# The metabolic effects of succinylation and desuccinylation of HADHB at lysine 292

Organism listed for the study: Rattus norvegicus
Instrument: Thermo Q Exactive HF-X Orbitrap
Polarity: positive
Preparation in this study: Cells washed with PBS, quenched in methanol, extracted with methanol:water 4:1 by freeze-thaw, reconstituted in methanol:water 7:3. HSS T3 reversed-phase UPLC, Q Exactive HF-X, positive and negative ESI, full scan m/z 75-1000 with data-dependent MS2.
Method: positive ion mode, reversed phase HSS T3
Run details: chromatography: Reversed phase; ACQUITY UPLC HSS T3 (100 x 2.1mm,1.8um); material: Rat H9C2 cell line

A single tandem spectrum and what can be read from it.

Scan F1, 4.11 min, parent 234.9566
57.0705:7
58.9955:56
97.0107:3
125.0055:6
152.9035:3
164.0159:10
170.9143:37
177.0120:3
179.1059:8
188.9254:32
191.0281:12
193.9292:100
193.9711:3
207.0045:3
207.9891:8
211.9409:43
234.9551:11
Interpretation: Reads as inorganic or metal-containing ion.
